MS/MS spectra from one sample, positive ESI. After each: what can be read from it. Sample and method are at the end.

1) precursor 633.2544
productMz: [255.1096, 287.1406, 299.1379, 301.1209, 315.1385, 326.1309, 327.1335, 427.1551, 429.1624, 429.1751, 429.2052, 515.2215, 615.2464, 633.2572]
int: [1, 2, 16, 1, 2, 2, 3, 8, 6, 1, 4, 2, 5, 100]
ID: Ion formula probably C33H37N4O9+. Estimated probability 0.63. RT = 0.9 min.
Peak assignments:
255.1096 = C10H15N4O4+
287.1406 = C16H19N2O3+
299.1379 = C14H21NO6+•
315.1385 = C22H19O2+
327.1335 = C18H19N2O4+
427.1551 = C27H23O5+
429.1624 = C17H25N4O9+
615.2464 = C33H35N4O8+
633.2572 = precursor

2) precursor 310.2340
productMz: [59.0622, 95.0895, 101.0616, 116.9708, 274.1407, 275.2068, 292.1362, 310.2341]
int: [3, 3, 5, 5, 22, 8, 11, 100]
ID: Ion formula C16H33NNaO3+; adduct and structure open. Another ion of the same compound would help confirm this. RT = 0.9 min

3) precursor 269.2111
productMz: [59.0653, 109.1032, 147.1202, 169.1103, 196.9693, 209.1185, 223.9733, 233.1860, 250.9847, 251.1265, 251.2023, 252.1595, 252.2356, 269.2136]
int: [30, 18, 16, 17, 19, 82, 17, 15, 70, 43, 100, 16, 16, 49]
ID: Ion formula C16H29O3+; adduct and structure open. RT = 1.1 min

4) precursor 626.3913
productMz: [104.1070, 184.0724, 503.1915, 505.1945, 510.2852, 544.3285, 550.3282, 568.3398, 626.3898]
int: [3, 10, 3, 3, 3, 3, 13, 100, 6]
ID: Formula: undetermined. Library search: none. RT = 1.3 min

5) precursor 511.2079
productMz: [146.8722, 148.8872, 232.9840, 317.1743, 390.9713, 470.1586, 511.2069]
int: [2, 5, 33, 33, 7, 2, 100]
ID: Ranked ion formulas (unconfirmed): C25H36O9P+ 0.24; C30H32NaO6+ 0.08. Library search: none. RT = 1.5 min

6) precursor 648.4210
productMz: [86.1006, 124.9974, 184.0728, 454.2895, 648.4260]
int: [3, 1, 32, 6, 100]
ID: Ion formula probably C33H63NO9P+. RT = 2.0 min.
Peak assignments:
184.0728 = C5H15NO4P+
648.4260 = precursor

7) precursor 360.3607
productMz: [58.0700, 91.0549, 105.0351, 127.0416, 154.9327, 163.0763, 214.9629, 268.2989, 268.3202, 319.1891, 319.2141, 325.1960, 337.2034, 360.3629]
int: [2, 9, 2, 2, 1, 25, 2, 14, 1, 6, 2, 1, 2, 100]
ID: Ion formula C25H46N+; adduct and structure open. RT = 2.3 min

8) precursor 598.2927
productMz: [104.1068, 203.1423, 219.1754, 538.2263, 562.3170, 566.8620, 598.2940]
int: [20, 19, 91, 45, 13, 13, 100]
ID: Losses from the precursor: HCl to 562.3170. Low-mass fragments fit 104.1068 C5H14NO+. Formula: undetermined. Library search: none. RT = 2.5 min

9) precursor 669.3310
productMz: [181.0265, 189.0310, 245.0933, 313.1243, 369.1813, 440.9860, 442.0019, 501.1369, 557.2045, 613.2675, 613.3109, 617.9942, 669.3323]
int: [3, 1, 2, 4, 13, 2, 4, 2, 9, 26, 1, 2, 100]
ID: Ranked ion formulas (unconfirmed): C41H46N2NaO5+ 0.28. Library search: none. RT = 2.8 min

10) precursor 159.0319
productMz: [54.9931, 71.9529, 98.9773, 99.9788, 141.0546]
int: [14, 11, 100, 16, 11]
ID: Likely inorganic or metal-containing ion. Estimated probability 0.80. RT = 3.0 min

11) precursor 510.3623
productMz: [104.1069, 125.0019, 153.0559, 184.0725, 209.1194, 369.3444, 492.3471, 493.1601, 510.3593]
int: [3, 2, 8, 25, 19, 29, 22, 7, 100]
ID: Losses from the precursor: C2H8NO4P to 369.3444. Low-mass fragments fit 104.1069 C5H14NO+. Formula: undetermined. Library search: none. RT = 3.5 min

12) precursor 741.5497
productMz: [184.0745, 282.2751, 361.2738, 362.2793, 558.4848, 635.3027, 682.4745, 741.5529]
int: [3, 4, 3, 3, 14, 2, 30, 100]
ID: Ion formula C39H79N2NaO7P+; adduct and structure open. RT = 4.9 min

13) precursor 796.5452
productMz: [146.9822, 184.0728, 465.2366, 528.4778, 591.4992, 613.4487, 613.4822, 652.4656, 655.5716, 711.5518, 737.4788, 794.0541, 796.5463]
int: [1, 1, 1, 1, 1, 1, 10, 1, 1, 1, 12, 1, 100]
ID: Ion formula C42H80NNaO9P+; adduct and structure open. RT = 5.5 min

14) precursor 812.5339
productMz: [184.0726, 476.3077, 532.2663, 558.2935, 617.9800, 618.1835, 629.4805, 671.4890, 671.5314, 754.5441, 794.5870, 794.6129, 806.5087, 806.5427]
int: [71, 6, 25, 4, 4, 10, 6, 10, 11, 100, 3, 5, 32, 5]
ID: Ion formula probably C44H77NO10P+. What was isolated is the M+2 isotope of that ion. RT = 5.7 min

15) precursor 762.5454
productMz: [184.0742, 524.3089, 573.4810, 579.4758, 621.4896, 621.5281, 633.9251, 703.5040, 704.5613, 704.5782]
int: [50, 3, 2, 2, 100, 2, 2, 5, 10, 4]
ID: Ion formula probably C40H78N2O9P+. What was isolated is the M+1 isotope of that ion. Estimated probability 0.62. RT = 5.7 min

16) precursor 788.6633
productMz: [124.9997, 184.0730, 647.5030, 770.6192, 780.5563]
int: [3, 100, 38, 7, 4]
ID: A weak lead: SM 39:2;O2, C44H87N2O6P, [M+NH4]+. Estimated probability 0.68. RT = 5.9 min.
Peak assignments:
184.0730 = C5H15NO4P+

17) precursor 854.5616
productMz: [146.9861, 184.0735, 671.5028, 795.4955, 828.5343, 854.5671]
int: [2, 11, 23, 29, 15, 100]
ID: Likely formula C48H82NO8P ([M+Na]+, ion C48H82NNaO8P+). Likely class: Glycerophospholipids. A better scan would help confirm this. Estimated probability 0.79. RT = 6.0 min.
Peak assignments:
795.4955 = C45H73NaO8P+
854.5671 = precursor

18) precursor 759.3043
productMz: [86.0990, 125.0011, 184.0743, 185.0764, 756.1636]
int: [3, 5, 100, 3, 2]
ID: Ranked ion formulas (unconfirmed): C29H52N4O17P+ 0.08. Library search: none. RT = 6.2 min

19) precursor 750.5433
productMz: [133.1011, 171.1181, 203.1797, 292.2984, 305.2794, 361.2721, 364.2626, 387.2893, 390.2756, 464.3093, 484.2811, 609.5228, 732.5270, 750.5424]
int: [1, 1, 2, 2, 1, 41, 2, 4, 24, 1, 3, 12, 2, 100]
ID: Ion formula C43H77NO7P+; adduct and structure open. RT = 6.8 min

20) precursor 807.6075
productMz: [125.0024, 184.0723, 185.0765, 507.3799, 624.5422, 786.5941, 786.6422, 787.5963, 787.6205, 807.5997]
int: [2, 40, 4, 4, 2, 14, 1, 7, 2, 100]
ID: Ion formula probably C47H85NO7P+. What was isolated is the M+1 isotope of that ion. RT = 6.8 min

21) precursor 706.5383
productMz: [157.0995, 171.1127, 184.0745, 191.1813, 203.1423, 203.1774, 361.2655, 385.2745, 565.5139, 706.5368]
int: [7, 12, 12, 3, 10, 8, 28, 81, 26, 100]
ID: Ion formula probably C38H77NO8P+. Likely class: Glycerophospholipids. Estimated probability 0.72. RT = 7.1 min.
Peak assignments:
184.0745 = C5H15NO4P+
385.2745 = C25H37O3+
706.5368 = precursor

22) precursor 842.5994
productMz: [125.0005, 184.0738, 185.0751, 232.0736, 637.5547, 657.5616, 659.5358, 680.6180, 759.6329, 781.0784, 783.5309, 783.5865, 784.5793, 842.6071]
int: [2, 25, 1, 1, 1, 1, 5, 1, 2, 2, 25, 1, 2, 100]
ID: Ion formula probably C48H86NNaO7P+. Likely class: Glycerophospholipids. Another ion of the same compound would help confirm this. Estimated probability 0.82. RT = 7.1 min.
Peak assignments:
783.5309 = C45H77NaO7P+
842.6071 = precursor

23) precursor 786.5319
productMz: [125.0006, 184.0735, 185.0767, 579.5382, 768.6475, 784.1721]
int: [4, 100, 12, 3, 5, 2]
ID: Ion formula probably C42H77NO10P+. Likely class: Glycerophospholipids. Estimated probability 0.79. RT = 7.2 min.
Peak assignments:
125.0006 = C2H6O4P+
184.0735 = C5H15NO4P+

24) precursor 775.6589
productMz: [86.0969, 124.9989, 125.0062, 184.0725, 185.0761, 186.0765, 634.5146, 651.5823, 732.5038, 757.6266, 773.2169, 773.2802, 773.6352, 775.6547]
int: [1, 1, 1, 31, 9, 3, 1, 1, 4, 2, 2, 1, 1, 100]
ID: Ion formula probably C44H90N2O6P+. What was isolated is the M+2 isotope of that ion. RT = 7.3 min

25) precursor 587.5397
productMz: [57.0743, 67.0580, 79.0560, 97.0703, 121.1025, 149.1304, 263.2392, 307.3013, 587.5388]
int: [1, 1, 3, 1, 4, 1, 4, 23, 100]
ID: Ranked ion formulas (unconfirmed): C39H71O3+ 0.42. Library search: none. RT = 7.3 min

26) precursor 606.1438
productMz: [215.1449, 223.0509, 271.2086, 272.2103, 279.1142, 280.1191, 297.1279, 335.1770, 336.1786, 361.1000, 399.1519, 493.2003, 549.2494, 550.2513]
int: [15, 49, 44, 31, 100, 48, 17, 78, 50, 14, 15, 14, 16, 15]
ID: Formula: undetermined. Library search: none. RT = 7.3 min

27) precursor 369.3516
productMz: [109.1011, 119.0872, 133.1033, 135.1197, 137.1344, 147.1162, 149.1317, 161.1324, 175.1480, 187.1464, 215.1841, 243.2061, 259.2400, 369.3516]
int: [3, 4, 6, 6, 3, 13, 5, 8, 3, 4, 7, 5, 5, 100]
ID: Ion formula C27H45+; adduct and structure open. Possibly formed in the source. RT = 9.0 min

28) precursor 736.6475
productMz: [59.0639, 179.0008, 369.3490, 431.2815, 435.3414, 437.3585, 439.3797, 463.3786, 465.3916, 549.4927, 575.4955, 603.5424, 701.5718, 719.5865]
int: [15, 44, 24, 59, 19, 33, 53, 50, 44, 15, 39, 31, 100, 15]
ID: Ion formula probably C45H86NO6+. RT = 9.3 min

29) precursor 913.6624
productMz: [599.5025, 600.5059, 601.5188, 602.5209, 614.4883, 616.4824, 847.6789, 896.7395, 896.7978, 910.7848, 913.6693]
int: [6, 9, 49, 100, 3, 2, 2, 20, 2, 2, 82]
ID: Ion formula probably C57H94KO6+. RT = 9.7 min.
Peak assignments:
599.5025 = C39H67O4+
601.5188 = C39H69O4+
602.5209 = C41H71K+•
913.6693 = precursor

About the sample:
Sample origin: Homo sapiens
Material: plasma
Method: QTOF positive mode
Data set: Metabolomics Workbench ST000661 - GNPS - CHOICE clinical weight loss study
Keywords: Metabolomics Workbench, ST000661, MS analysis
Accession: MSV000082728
